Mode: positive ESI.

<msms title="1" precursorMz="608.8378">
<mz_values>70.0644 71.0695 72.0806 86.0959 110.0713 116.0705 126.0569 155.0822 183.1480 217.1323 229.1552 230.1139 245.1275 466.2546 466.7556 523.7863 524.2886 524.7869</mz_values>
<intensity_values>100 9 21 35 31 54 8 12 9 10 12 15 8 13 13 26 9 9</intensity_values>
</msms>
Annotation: Low-mass fragments fit 116.0705 C5H10NO2+, 110.0713 C5H8N3+, 86.0959 C5H12N+, 72.0806 C4H10N+. Possible markers: 110.0713 (histidine immonium), 86.0959 (leucine or isoleucine immonium). RT = 586 s

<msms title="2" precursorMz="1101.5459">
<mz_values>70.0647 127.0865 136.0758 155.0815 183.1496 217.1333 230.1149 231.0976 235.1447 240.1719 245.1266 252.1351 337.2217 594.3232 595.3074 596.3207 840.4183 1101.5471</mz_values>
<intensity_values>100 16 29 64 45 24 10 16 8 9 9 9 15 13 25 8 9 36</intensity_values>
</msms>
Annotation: Low-mass fragments fit 155.0815 C7H11N2O2+, 136.0758 C8H10NO+, 127.0865 C6H11N2O+, 70.0647 C4H8N+. Possible markers: 136.0758 (tyrosine immonium), 70.0647 (proline immonium). RT = 587 s

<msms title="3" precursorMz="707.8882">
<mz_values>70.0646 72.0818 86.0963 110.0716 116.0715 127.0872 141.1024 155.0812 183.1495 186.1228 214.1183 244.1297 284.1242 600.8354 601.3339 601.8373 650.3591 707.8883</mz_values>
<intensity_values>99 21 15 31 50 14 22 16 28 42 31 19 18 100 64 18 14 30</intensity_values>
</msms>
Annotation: Low-mass fragments fit 155.0812 C7H11N2O2+, 141.1024 C7H13N2O+, 110.0716 C5H8N3+, 86.0963 C5H12N+, 70.0646 C4H8N+. Possible markers: 110.0716 (histidine immonium), 86.0963 (leucine or isoleucine immonium), 70.0646 (proline immonium). RT = 588 s

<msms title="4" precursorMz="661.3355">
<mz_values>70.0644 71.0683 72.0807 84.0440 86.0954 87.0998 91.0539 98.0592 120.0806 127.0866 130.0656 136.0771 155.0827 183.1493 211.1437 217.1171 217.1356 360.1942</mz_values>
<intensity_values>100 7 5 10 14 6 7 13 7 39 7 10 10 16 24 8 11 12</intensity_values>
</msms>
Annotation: Ion formula probably C32H49N6O7S+. RT = 588 s

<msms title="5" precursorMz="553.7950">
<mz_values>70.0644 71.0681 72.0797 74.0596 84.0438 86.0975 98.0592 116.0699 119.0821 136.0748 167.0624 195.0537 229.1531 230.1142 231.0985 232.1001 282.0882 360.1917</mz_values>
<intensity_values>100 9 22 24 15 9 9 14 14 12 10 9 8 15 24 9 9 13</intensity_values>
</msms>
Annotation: Low-mass fragments fit 119.0821 C4H11N2O2+, 84.0438 C4H6NO+, 74.0596 C3H8NO+. Possible markers: 84.0438 (glutamate or glutamine fragment). RT = 589 s

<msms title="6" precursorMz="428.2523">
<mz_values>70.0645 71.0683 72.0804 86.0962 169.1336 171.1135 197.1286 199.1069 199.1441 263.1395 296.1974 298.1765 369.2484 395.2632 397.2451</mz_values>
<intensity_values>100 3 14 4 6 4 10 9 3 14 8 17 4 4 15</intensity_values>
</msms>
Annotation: Low-mass fragments fit 169.1336 C9H17N2O+, 72.0804 C4H10N+, 70.0645 C4H8N+. Possible markers: 70.0645 (proline immonium). RT = 590 s

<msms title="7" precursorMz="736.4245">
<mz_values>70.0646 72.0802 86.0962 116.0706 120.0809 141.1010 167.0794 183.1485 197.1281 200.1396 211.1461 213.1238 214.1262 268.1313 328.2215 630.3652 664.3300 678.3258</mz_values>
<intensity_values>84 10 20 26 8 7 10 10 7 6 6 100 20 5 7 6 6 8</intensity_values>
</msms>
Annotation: Low-mass fragments fit 120.0809 C8H10N+, 116.0706 C5H10NO2+, 86.0962 C5H12N+, 72.0802 C4H10N+, 70.0646 C4H8N+. Possible markers: 86.0962 (leucine or isoleucine immonium), 70.0646 (proline immonium). RT = 590 s

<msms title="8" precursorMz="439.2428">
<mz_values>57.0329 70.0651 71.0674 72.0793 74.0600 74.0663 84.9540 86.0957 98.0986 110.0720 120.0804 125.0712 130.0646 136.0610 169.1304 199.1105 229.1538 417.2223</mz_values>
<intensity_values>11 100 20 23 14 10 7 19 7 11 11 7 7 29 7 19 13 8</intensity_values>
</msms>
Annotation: Low-mass fragments fit 130.0646 C9H8N+, 120.0804 C8H10N+, 74.0600 C3H8NO+, 70.0651 C4H8N+, 57.0329 C3H5O+. Possible markers: 70.0651 (proline immonium). RT = 591 s

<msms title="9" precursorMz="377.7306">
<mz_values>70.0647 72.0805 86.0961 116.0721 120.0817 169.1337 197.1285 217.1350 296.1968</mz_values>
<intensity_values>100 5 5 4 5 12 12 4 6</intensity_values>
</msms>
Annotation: Low-mass fragments fit 169.1337 C9H17N2O+, 70.0647 C4H8N+. Possible markers: 70.0647 (proline immonium). RT = 592 s

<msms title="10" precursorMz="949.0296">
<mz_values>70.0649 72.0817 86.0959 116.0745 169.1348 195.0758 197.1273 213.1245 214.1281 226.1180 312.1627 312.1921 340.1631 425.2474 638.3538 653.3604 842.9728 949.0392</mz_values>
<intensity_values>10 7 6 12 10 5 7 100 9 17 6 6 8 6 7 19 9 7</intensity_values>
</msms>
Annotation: Low-mass fragments fit 86.0959 C5H12N+, 70.0649 C4H8N+. RT = 592 s

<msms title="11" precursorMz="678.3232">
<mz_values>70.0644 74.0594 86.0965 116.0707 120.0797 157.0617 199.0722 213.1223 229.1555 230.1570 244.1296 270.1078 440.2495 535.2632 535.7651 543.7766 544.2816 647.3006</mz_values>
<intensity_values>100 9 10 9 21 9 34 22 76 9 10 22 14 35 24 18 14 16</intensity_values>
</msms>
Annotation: Low-mass fragments fit 116.0707 C5H10NO2+, 86.0965 C5H12N+, 74.0594 C3H8NO+. RT = 596 s

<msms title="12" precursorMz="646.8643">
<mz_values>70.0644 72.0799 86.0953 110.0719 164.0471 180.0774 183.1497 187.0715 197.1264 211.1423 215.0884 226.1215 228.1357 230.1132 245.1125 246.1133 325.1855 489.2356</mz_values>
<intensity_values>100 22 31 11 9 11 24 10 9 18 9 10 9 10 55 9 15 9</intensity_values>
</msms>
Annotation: Not annotated. RT = 597 s

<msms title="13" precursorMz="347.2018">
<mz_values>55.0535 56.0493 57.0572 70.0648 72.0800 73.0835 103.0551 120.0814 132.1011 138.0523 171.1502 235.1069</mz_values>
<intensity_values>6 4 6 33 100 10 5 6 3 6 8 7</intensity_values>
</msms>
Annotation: Low-mass fragments fit 120.0814 C8H10N+, 70.0648 C4H8N+. Possible markers: 70.0648 (proline immonium). RT = 607 s

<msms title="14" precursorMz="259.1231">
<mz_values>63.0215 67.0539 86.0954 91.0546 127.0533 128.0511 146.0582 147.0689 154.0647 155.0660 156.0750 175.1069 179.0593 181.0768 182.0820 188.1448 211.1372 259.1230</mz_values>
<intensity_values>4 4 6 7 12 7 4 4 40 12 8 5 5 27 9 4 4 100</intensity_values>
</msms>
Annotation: Precursor loses C6H6 to 181.0768. Ion formula probably C18H15N2+. This scan alone may not settle the call. RT = 612 s.
Possible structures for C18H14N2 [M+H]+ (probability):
- 0.17 Marinoquinoline C, c1ccc(Cc2nc3ccccc3c3cc[nH]c23)cc1
- 0.83 other

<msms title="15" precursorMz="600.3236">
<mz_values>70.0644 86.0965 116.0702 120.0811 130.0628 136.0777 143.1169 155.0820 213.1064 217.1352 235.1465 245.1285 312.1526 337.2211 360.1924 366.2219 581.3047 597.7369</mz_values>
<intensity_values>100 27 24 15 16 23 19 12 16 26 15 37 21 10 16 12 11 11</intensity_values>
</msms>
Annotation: Low-mass fragments fit 155.0820 C7H11N2O2+, 120.0811 C8H10N+, 116.0702 C5H10NO2+, 86.0965 C5H12N+. Possible markers: 120.0811 (phenylalanine immonium), 86.0965 (leucine or isoleucine immonium). RT = 614 s

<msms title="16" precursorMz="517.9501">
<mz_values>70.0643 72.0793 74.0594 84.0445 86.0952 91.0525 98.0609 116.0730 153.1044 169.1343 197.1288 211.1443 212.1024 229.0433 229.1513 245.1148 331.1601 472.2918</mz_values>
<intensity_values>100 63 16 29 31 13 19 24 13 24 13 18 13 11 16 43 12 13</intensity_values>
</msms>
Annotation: Low-mass fragments fit 84.0445 C4H6NO+, 74.0594 C3H8NO+. Possible markers: 84.0445 (glutamate or glutamine fragment). RT = 614 s

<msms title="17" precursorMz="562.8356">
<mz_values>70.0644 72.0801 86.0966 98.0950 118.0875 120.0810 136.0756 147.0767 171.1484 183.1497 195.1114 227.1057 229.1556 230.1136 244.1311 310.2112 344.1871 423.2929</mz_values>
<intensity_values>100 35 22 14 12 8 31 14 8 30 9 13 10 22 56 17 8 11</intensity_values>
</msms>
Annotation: Low-mass fragments fit 147.0767 C5H11N2O3+, 136.0756 C8H10NO+, 120.0810 C8H10N+, 86.0966 C5H12N+. Possible markers: 136.0756 (tyrosine immonium), 86.0966 (leucine or isoleucine immonium). RT = 616 s

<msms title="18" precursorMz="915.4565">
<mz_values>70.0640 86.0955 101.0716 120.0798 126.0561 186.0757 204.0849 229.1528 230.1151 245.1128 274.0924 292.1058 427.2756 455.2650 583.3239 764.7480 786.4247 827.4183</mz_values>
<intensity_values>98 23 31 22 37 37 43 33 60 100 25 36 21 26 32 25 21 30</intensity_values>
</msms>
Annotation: Low-mass fragments fit 101.0716 C4H9N2O+. RT = 618 s

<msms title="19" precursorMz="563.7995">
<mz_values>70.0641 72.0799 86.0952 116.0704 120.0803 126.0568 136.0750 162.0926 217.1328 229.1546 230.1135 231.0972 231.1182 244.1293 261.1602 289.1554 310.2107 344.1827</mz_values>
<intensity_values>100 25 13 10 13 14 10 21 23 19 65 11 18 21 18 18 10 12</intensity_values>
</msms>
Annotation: Low-mass fragments fit 120.0803 C8H10N+, 116.0704 C5H10NO2+. RT = 618 s

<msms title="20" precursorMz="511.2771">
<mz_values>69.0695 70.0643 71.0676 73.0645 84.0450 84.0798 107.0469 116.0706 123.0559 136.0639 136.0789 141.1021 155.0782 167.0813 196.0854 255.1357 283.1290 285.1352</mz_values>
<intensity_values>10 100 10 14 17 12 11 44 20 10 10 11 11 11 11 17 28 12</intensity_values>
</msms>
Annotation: C24H39N4O8+; most likely C24H38N4O8 as [M+H]+. No structure assigned. This scan alone may not settle the call. RT = 620 s

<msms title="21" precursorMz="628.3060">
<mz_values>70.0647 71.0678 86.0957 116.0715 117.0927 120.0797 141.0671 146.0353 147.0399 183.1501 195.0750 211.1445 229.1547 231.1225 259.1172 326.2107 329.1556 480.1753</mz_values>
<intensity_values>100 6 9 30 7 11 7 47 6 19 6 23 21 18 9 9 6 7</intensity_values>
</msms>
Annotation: Low-mass fragments fit 70.0647 C4H8N+. Possible markers: 70.0647 (proline immonium). RT = 621 s

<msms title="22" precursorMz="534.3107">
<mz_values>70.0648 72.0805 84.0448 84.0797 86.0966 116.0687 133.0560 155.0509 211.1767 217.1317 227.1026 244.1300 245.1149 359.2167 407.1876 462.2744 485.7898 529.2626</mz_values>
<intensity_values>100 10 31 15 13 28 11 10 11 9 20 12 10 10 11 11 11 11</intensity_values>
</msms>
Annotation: Low-mass fragments fit 86.0966 C5H12N+, 84.0448 C4H6NO+, 72.0805 C4H10N+, 70.0648 C4H8N+. Possible markers: 84.0448 (glutamate or glutamine fragment), 70.0648 (proline immonium). RT = 622 s

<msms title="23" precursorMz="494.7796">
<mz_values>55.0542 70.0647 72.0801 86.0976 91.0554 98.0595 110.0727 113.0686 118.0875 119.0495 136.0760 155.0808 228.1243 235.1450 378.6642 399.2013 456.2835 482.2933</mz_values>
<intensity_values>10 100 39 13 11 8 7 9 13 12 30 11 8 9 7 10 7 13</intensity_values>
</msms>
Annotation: Low-mass fragments fit 136.0760 C8H10NO+, 70.0647 C4H8N+, 55.0542 C4H7+. Possible markers: 136.0760 (tyrosine immonium), 70.0647 (proline immonium). RT = 625 s

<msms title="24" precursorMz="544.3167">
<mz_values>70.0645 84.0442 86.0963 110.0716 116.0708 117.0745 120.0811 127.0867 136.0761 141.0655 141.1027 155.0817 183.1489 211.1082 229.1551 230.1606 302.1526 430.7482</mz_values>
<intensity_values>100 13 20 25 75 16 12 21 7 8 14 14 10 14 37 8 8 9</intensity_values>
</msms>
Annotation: Low-mass fragments fit 127.0867 C6H11N2O+, 116.0708 C5H10NO2+, 110.0716 C5H8N3+, 86.0963 C5H12N+, 70.0645 C4H8N+. Possible markers: 110.0716 (histidine immonium), 86.0963 (leucine or isoleucine immonium), 70.0645 (proline immonium). Candidate ion formulas, none certain: C33H42N3O4+ (score 0.30, explains 82%). RT = 626 s

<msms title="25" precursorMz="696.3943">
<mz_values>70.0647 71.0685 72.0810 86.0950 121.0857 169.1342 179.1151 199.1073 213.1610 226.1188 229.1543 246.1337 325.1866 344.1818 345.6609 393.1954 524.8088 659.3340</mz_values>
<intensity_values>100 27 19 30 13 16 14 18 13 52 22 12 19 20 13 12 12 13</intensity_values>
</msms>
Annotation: Low-mass fragments fit 169.1342 C9H17N2O+, 121.0857 C5H13O3+, 72.0810 C4H10N+, 70.0647 C4H8N+. Possible markers: 70.0647 (proline immonium). RT = 629 s

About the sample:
Organism or sample type: Pseudomonas aeruginosa
Acquired on: timsTOF Pro
Material: bacterial cell pellet
Strain: isolate MHH17546
Medium: LB medium
Method: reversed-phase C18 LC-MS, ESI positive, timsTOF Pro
Extract: methanol
Time: grown to OD600 about 2
Title: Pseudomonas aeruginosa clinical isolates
Keywords: Pseudomonas aeruginosa
